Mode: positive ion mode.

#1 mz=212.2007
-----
170.190(100) C11H24N+ loss of C2H2O
212.201(45) C13H26NO+ precursor
97.102(40) C7H13+ loss of C6H13NO
83.086(27) C6H11+ loss of C7H15NO
70.066(15) C4H8N+ loss of C9H18O
86.097(13) C5H12N+ loss of C8H14O
87.100(9)
71.069(8)
184.153(7)
72.045(7) C3H6NO+ loss of C10H20
-----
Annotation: Likely formula C13H25NO ([M+H]+, ion C13H26NO+). (p = 0.81). Retention 0.6 min.

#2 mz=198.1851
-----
156.175(100) C10H22N+ loss of C2H2O
83.086(60) C6H11+ loss of C6H13NO
198.185(49) C12H24NO+ precursor
97.102(26) C7H13+ loss of C5H11NO
174.985(8)
72.045(7) C3H6NO+ loss of C9H18
71.086(3)
86.061(3)
100.113(3)
72.081(3)
-----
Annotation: Likely formula C12H23NO ([M+H]+, ion C12H24NO+). (p = 0.86). Retention 0.6 min.

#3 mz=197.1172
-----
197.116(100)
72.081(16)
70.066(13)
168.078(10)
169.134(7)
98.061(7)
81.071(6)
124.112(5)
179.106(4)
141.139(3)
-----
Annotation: Neutral losses: H2O to 179.106. By mass alone: 124.112 C8H14N+. Retention 0.7 min.

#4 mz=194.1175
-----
194.118(100) C11H16NO2+ precursor
135.044(89) C8H7O2+ loss of C3H9N
107.050(12) C7H7O+ loss of C4H9NO
-----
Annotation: Tentatively (4-carboxyphenyl)methyl-trimethylazanium, C[N+](C)(C)Cc1ccc(C(=O)O)cc1 or a related isomer (C11H16NO2, [M]+). (p = 0.52). Retention 0.7 min.
Ranked candidates for C11H16NO2 [M]+: (4-carboxyphenyl)methyl-trimethylazanium, C[N+](C)(C)Cc1ccc(C(=O)O)cc1 (0.34) | (3-carboxyphenyl)methyl-trimethylazanium, C[N+](C)(C)Cc1cccc(C(=O)O)c1 (0.06) | none of these (0.60)

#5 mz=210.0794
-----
210.079(100) C7H16NO4S+ precursor
95.086(20) C7H11+ loss of H5NO4S
151.076(8)
123.011(8) C3H7O3S+ loss of C4H9NO
81.070(7) C6H9+ loss of CH7NO4S
88.076(7) C4H10NO+ loss of C3H6O3S
151.148(6)
109.102(6)
168.175(4)
120.045(4) C7H6NO+ loss of H10O3S
-----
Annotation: Likely 3[N-Morpholino]propane sulfonic acid, O=S(=O)(O)CCCN1CCOCC1 or a close isomer (C7H15NO4S, [M+H]+). (p = 0.76). Retention 0.7 min.
Ranked candidates: 3[N-Morpholino]propane sulfonic acid, O=S(=O)(O)CCCN1CCOCC1 as [M+H]+ (0.24) | 3-[bis(2-hydroxyethyl)amino]propane-1-sulfonic acid, O=S(=O)(O)CCCN(CCO)CCO as [M+H-H2O]+ (0.09) | none of these (0.67)

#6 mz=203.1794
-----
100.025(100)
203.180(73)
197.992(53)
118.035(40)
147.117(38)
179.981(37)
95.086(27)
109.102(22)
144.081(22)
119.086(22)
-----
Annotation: Composition C15H23+; not identified further. Retention 0.8 min.

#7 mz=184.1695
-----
83.086(100) C6H11+ loss of C5H11NO
142.159(64) C9H20N+ loss of C2H2O
184.170(55) C11H22NO+ precursor
161.030(45)
97.102(26) C7H13+ loss of C4H9NO
124.040(25)
142.122(24) C8H16NO+ loss of C3H6
86.061(12) C4H8NO+ loss of C7H14
150.007(12)
96.045(10)
-----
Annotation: Likely formula C11H21NO ([M+H]+, ion C11H22NO+). (p = 0.81). Retention 0.8 min.
Ranked candidates for C11H21NO [M+H]+: Mairine B, CC1CN(C)CC2C(CO)CCC12 (0.20) | none of these (0.80)

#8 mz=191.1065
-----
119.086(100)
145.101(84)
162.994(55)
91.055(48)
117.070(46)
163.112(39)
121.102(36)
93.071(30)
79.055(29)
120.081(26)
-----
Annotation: Neutral losses: CO to 163.112, CH2O2 to 145.101. By mass alone: 163.112 C11H15O+, 145.101 C11H13+, 121.102 C9H13+, 120.081 C8H10N+, 119.086 C9H11+, 117.070 C9H9+, 93.071 C7H9+, 91.055 C7H7+. Commonly read as 120.081 (phenylalanine immonium), 91.055 (benzyl or tropylium), though other structures fit. Retention 0.8 min.

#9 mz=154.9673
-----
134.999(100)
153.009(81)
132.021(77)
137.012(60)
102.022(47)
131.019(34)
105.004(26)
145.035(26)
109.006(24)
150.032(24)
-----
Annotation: Unknown. Retention 0.8 min.

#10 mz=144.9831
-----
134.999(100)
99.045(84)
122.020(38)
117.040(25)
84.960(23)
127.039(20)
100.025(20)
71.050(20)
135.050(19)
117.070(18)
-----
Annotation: No confident match or formula. Retention 0.8 min.

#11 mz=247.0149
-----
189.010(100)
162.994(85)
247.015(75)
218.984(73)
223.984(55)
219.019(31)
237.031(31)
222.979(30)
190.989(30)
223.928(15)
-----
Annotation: Neutral losses: C2H4 to 218.984. Formula candidates: C9H8N2NaO3S+, score 0.11. Retention 0.8 min.

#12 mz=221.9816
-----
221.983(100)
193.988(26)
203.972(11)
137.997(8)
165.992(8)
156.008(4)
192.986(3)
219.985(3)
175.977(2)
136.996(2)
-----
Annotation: Neutral losses: H2O to 203.972, CO to 193.988. Retention 0.9 min.

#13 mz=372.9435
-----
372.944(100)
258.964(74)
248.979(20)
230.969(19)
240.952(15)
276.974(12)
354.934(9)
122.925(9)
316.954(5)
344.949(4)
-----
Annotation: Reads as inorganic or metal-containing ion. (p = 0.80). Retention 0.9 min.

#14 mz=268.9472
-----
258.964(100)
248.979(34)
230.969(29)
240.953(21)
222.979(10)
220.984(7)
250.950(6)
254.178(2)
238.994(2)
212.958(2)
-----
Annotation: Reads as inorganic or metal-containing ion. (p = 0.80). Retention 0.9 min.

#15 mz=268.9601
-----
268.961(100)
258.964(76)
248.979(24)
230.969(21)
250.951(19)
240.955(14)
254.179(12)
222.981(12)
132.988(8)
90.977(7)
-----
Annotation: Reads as inorganic or metal-containing ion. (p = 0.80). Retention 0.9 min.

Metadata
Acquired on: Q Exactive
Medium: OBA agar
Run type: medium control
Extract: ethyl acetate
Title: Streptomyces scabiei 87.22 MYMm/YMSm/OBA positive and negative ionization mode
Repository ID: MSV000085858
